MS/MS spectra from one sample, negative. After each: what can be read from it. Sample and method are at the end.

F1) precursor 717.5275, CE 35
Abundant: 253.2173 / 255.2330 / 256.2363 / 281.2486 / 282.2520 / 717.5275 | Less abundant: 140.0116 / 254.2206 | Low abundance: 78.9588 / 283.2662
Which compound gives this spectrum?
Tentatively the lipid PE 34:1 (C39H76NO8P, [M-H]-). What was isolated is the M+1 isotope of that ion. Observed at 10.7 min.

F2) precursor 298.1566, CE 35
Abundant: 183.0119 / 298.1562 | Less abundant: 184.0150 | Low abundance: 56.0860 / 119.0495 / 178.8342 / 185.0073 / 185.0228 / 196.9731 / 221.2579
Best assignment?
Ion formula C16H25O3S-; adduct and structure open. What was isolated is the M+1 isotope of that ion. Observed at 10.8 min.

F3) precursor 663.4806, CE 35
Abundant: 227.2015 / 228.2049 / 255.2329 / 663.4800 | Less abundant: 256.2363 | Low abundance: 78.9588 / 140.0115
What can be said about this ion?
Lipid PE 30:0 (C35H70NO8P, [M-H]-); chains and positions are not fixed. What was isolated is the M+1 isotope of that ion. Observed at 10.7 min.

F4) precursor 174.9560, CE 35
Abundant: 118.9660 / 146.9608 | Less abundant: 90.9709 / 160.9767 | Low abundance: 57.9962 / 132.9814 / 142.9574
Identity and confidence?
Probably not a sample metabolite as such: calcium adduct ion, CaC3H3O6-. Observed at 10.6 min.

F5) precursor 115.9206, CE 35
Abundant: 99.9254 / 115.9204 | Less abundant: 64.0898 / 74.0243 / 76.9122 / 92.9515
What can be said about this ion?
Likely inorganic or metal-containing ion. Observed at 10.7 min.

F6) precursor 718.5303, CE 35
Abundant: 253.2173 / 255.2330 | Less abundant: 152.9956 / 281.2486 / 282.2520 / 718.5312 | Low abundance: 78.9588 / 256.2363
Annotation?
Lipid PE 34:1 (C39H76NO8P, [M-H]-); chains and positions are not fixed. What was isolated is the M+2 isotope of that ion. Observed at 10.7 min.

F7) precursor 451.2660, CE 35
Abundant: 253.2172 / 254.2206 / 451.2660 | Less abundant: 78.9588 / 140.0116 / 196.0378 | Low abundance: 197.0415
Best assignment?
Ion formula probably C21H41NO7P-. What was isolated is the M+1 isotope of that ion. Observed at 10.7 min.

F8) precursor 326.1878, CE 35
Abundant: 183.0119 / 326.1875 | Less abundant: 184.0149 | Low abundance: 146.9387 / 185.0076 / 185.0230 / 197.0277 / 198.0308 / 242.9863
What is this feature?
[M-H]- of C18H30O3S; a weak lead is 4-dodecan-6-ylbenzenesulfonic acid, CCCCCCC(CCCCC)c1ccc(S(=O)(=O)O)cc1 or something close to it. Class: Benzene and substituted derivatives. What was isolated is the M+1 isotope of that ion. Observed at 10.7 min.

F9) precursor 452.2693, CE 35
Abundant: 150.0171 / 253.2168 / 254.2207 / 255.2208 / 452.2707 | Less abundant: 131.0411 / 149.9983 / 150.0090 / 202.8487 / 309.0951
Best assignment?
Ion formula probably C21H41NO7P-. What was isolated is the M+2 isotope of that ion. Observed at 10.7 min.

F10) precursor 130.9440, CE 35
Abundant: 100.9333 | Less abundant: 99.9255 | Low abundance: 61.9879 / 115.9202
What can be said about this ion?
Likely inorganic or metal-containing ion. Observed at 10.7 min.

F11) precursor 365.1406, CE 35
Abundant: 297.1528 [C16H25O3S- (CHNaO2 lost)] | Less abundant: 183.0121 [C8H7O3S- (C9H19NaO2 lost)] | Low abundance: 149.9992 / 175.7982
Which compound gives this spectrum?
Ion C17H26NaO5S-, likely [M-H+HCOONa]- of C16H26O3S; structure open. This ion alone may not settle the call. Observed at 10.6 min.

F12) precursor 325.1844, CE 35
Abundant: 183.0119 [C8H7O3S- (C10H22 lost)] / 325.1841 [precursor] | Less abundant: 184.0201 [C8H8O3S-•] | Low abundance: 197.0275 [C9H9O3S- (C9H20 lost)] / 198.0358
Which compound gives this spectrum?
[M-H]- of C18H30O3S; a weak lead is 4-dodecan-6-ylbenzenesulfonic acid, CCCCCCC(CCCCC)c1ccc(S(=O)(=O)O)cc1 or something close to it. Class: Benzene and substituted derivatives. Observed at 10.6 min.
Structure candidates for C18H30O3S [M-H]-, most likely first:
  4-dodecan-3-ylbenzenesulfonic acid, CCCCCCCCCC(CC)c1ccc(S(=O)(=O)O)cc1 30%
  4-dodecan-2-ylbenzenesulfonic acid, CCCCCCCCCCC(C)c1ccc(S(=O)(=O)O)cc1 9%
  4-dodecan-6-ylbenzenesulfonic acid, CCCCCCC(CCCCC)c1ccc(S(=O)(=O)O)cc1 3%
  4-(4,6,8-trimethylnonan-3-yl)benzenesulfonic acid, CCC(c1ccc(S(=O)(=O)O)cc1)C(C)CC(C)CC(C)C 3%
  other 55%

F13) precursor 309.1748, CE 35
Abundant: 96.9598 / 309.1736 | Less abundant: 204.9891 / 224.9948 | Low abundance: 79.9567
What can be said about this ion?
Formula candidates: C14H29O5S- (40% of fragment height). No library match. Observed at 10.8 min.

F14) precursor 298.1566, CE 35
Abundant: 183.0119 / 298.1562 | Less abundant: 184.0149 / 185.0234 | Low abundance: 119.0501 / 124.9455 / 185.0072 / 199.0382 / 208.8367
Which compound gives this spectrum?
Ion C16H25O3S-, likely [M-H]- of C16H26O3S; structure open. Class: Benzene and substituted derivatives. What was isolated is the M+1 isotope of that ion. Observed at 10.7 min.

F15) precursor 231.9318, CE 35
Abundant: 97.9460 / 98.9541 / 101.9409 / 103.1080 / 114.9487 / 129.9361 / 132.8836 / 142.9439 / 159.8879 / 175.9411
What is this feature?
Likely inorganic or metal-containing ion. Observed at 10.7 min.

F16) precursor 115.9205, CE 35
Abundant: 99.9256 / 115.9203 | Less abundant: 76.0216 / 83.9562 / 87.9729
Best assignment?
Likely inorganic or metal-containing ion. Observed at 10.6 min.

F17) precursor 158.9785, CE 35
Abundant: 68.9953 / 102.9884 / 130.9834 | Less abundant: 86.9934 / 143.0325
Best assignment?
Probably not a sample metabolite as such: magnesium adduct ion, MgC3H3O6-. This scan alone may not settle the call. Observed at 10.7 min.

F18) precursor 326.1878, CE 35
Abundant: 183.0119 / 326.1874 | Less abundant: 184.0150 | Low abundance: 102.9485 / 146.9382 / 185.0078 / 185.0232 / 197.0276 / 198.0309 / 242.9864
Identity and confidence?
[M-H]- of C18H30O3S; a weak lead is 4-dodecan-6-ylbenzenesulfonic acid, CCCCCCC(CCCCC)c1ccc(S(=O)(=O)O)cc1 or something close to it. Class: Benzene and substituted derivatives. What was isolated is the M+1 isotope of that ion. Observed at 10.6 min.

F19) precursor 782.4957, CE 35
Abundant: 253.2171 [C16H29O2-] / 281.2487 [C18H33O2-] / 714.5084 [C39H73NO8P- (CHNaO2 lost)] | Low abundance: 78.9587 / 140.0113 / 311.1687 / 478.2950 / 714.4432
Identity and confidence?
Ion formula probably C40H74NNaO10P-. This ion alone may not settle the call. Observed at 10.7 min.

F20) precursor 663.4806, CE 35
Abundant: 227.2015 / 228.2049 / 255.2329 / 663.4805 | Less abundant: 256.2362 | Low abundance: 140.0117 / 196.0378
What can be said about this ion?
Lipid PE 30:0 (C35H70NO8P, [M-H]-); chains and positions are not fixed. What was isolated is the M+1 isotope of that ion. Observed at 10.7 min.

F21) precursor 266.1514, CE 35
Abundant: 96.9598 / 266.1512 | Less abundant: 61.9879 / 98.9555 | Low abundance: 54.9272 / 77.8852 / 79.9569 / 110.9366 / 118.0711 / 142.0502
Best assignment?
Ion formula C12H25O4S-; adduct and structure open. Class: Organic sulfuric acids and derivatives. What was isolated is the M+1 isotope of that ion. Observed at 10.6 min.

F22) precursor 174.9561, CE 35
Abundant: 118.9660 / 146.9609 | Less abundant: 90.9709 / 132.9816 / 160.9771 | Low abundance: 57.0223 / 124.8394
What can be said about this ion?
Probably not a sample metabolite as such: calcium adduct ion, CaC3H3O6-. Observed at 10.7 min.

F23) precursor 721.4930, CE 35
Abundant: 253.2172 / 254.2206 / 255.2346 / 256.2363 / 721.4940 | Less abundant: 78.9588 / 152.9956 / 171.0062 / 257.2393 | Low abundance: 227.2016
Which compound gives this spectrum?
Ion formula C38H72O10P-; adduct and structure open. What was isolated is the M+2 isotope of that ion. Observed at 10.7 min.

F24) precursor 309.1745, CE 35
Abundant: 96.9598 [HO4S-] / 309.1739 [precursor] | Less abundant: 79.9571 | Low abundance: 122.9755 [C2H3O4S- (C12H26O lost)] / 204.9893
What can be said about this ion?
[M-H]- of C14H30O5S; probably C12-ae1s (tentative), CCCCCCCCCCCCOCCOS(=O)(=O)O or a near isomer. Class: Organic sulfuric acids and derivatives. Observed at 10.7 min.
Structure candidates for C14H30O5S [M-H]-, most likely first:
  C12-ae1s (tentative), CCCCCCCCCCCCOCCOS(=O)(=O)O 81%
  other 19%

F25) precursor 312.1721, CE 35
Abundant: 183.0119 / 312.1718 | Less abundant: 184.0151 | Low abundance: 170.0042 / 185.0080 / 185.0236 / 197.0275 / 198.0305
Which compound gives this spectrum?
Ion C17H27O3S-, likely [M-H]- of C17H28O3S; structure open. Class: Benzene and substituted derivatives. What was isolated is the M+1 isotope of that ion. Observed at 10.6 min.

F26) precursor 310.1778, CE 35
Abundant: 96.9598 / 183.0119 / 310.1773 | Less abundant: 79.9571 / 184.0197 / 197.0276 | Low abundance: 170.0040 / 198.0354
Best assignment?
Ion formula C14H29O5S-; adduct and structure open. What was isolated is the M+1 isotope of that ion. Observed at 10.6 min.

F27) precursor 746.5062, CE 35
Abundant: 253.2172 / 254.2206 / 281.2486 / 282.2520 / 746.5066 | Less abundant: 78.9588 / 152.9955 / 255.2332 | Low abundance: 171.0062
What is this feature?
Ion formula probably C40H74O10P-. Observed at 10.6 min.

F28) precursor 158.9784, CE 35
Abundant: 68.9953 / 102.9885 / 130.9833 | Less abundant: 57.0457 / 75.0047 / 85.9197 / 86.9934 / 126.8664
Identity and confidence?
Probably not a sample metabolite as such: magnesium adduct ion, MgC3H3O6-. Observed at 10.6 min.

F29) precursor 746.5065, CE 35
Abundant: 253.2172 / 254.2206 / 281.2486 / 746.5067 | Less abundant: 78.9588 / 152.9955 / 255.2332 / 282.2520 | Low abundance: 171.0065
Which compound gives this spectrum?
Ion formula probably C40H74O10P-. Observed at 10.7 min.

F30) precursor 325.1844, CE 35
Abundant: 183.0119 [C8H7O3S- (C10H22 lost)] / 325.1842 [precursor] | Less abundant: 184.0200 [C8H8O3S-•] | Low abundance: 170.0040 / 197.0275 [C9H9O3S- (C9H20 lost)] / 198.0355
What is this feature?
[M-H]- of C18H30O3S; a weak lead is 4-dodecan-6-ylbenzenesulfonic acid, CCCCCCC(CCCCC)c1ccc(S(=O)(=O)O)cc1 or something close to it. Class: Benzene and substituted derivatives. Observed at 10.7 min.
Structure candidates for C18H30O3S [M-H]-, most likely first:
  4-dodecan-3-ylbenzenesulfonic acid, CCCCCCCCCC(CC)c1ccc(S(=O)(=O)O)cc1 30%
  4-dodecan-2-ylbenzenesulfonic acid, CCCCCCCCCCC(C)c1ccc(S(=O)(=O)O)cc1 9%
  4-dodecan-6-ylbenzenesulfonic acid, CCCCCCC(CCCCC)c1ccc(S(=O)(=O)O)cc1 3%
  4-(4,6,8-trimethylnonan-3-yl)benzenesulfonic acid, CCC(c1ccc(S(=O)(=O)O)cc1)C(C)CC(C)CC(C)C 3%
  other 55%

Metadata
Organism: Vibrio cholerae
Mass spectrometer: Thermo Fusion Orbitrap
Run details: genotype: wild type; material: bacterial cells; strain: N16961 background; method: rp neg; sample source: Bacterial origin
Data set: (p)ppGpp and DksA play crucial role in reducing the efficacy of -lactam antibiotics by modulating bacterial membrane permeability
